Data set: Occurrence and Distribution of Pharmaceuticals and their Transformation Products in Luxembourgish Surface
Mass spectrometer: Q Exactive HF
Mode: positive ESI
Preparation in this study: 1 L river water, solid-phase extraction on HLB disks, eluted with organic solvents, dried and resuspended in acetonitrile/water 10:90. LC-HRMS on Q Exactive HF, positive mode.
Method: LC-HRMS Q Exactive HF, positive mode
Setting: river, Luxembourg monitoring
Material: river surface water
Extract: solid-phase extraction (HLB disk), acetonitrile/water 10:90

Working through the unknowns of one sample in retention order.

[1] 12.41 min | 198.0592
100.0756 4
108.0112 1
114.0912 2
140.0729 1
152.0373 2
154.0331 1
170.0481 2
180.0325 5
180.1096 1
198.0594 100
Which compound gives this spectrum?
Tentative composition C6H13FNO3S+. (p = 0.86).
Peaks:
m/z 100.0756 C5H10NO+ (loss of CH3FO2S)
m/z 108.0112 C2H6NO2S+ (loss of C4H7FO)
m/z 114.0912 C6H12NO+ (loss of HFO2S)
m/z 152.0373 C4H10NO3S+ (loss of C2H3F)
m/z 154.0331 C4H9FNO2S+ (loss of C2H4O)
m/z 198.0594 C6H13FNO3S+ precursor

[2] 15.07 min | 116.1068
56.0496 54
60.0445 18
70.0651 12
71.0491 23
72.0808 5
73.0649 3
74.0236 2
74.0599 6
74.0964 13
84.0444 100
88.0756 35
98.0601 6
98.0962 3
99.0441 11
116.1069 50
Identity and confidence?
The ion is C6H14NO+. (p = 1.00).
Peaks:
m/z 56.0496 C3H6N+ (loss of C3H8O)
m/z 60.0445 C2H6NO+ (loss of C4H8)
m/z 70.0651 C4H8N+ (loss of C2H6O)
m/z 71.0491 C4H7O+ (loss of C2H7N)
m/z 72.0808 C4H10N+ (loss of C2H4O)
m/z 74.0599 C3H8NO+ (loss of C3H6)
m/z 74.0964 C4H12N+ (loss of C2H2O)
m/z 88.0756 C4H10NO+ (loss of C2H4)
m/z 116.1069 C6H14NO+ precursor

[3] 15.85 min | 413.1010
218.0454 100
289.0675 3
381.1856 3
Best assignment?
Formula candidates: C17H21N2O8S+ (67% of fragment height). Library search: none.
